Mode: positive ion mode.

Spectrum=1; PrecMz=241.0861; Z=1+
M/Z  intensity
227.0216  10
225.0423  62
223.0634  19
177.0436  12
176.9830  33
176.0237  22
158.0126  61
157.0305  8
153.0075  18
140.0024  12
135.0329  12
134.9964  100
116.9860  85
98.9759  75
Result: Probably not a sample metabolite as such: calcium adduct ion, CaC9H17N2O3+. (p = 0.76) The spectrum may be mixed. It comes off at 179 s.

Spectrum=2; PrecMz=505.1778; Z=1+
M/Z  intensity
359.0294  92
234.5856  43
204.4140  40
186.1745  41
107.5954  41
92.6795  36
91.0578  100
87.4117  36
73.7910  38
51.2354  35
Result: Likely siloxane background ion. This scan alone may not settle the call. (p = 0.93). It comes off at 174 s.

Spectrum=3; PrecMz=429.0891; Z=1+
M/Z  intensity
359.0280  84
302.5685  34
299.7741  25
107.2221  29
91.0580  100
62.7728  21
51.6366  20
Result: Likely siloxane background ion. This scan alone may not settle the call. (p = 0.93). It comes off at 170 s.

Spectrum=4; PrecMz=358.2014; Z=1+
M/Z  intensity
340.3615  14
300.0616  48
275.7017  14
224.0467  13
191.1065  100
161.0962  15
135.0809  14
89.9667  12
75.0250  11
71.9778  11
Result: Tentatively Bisphenol A diglycidyl ether, CC(C)(c1ccc(OCC2CO2)cc1)c1ccc(OCC2CO2)cc1 (C21H24O4, [M+NH4]+). Likely class: Benzene and substituted derivatives. (p = 0.68). It comes off at 166 s.
Fragment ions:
- 135.0809: C9H11O+
- 161.0962: C11H13O+
- 191.1065: C12H15O2+
Structure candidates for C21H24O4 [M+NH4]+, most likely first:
- Bisphenol A diglycidyl ether, CC(C)(c1ccc(OCC2CO2)cc1)c1ccc(OCC2CO2)cc1 (0.68)
- not listed (0.32)

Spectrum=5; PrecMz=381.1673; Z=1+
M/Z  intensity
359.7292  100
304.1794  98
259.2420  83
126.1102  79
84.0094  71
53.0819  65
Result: Composition C21H26NaO5+; not identified further. Another ion of the same compound would help confirm this. Some main peaks are unassigned, so the spectrum may be mixed. It comes off at 179 s.

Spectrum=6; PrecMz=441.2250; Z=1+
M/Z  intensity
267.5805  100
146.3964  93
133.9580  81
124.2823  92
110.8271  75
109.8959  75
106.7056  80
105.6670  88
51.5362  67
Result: Best ion formula, uncertain: C24H34NaO6+. Another ion of the same compound would help confirm this. Some main peaks are unassigned, so the spectrum may be mixed. It comes off at 173 s.

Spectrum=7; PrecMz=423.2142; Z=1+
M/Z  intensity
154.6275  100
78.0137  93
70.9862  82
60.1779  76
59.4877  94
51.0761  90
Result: Composition C24H32NaO5+; not identified further. Another ion of the same compound would help confirm this. Some main peaks are unassigned, so the spectrum may be mixed. It comes off at 173 s.

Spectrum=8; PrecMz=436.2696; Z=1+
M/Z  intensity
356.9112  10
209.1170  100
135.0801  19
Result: Best ion formula, uncertain: C24H38NO6+. (p = 0.86). It comes off at 177 s.
Fragment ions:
- 135.0801: C9H11O+
- 209.1170: C12H17O3+

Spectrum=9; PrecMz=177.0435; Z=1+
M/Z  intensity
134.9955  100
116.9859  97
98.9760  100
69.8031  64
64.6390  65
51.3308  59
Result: Probably not a sample metabolite as such: calcium adduct ion, CaC5H13O4+. (p = 0.96). It comes off at 169 s.

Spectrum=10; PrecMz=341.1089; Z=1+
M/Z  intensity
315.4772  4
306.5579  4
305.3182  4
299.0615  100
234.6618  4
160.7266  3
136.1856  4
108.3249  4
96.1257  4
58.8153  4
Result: Likely siloxane background ion. This scan alone may not settle the call. (p = 0.93). It comes off at 167 s.

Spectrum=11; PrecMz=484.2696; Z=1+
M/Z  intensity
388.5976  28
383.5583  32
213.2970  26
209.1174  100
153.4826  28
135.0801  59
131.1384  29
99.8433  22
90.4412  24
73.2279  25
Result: Composition C28H38NO6+; not identified further. This scan alone may not settle the call. Some main peaks are unassigned, so the spectrum may be mixed. It comes off at 166 s.

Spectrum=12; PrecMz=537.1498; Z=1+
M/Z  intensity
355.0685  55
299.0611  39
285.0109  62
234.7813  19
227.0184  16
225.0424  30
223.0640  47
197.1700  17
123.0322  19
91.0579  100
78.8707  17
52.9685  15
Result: Likely siloxane background ion. (p = 0.95). It comes off at 174 s.

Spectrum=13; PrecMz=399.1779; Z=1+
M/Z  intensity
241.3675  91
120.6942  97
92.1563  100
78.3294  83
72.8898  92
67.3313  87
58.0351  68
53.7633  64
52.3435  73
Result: Best ion formula, uncertain: C21H28NaO6+. Another ion of the same compound would help confirm this. Some main peaks are unassigned, so the spectrum may be mixed. It comes off at 173 s.

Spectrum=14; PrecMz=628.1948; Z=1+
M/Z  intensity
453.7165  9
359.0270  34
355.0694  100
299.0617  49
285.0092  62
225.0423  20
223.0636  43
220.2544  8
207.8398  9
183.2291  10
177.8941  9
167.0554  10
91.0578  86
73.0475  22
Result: Likely siloxane background ion. (p = 0.95). It comes off at 177 s.

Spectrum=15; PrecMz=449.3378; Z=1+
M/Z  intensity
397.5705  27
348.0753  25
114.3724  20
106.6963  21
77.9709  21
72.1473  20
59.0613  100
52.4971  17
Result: Best ion formula, uncertain: C26H45N2O4+. Some main peaks are unassigned, so the spectrum may be mixed. It comes off at 170 s.

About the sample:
Species: Homo sapiens
Instrument: Thermo Scientific Q Exactive Orbitrap
Time: 12 months after transplantation
Method: lipidomics positive mode
Material: cerebrospinal fluid
Treatment: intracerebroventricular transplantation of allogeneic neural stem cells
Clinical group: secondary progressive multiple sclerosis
Run details: time group: FU12
Data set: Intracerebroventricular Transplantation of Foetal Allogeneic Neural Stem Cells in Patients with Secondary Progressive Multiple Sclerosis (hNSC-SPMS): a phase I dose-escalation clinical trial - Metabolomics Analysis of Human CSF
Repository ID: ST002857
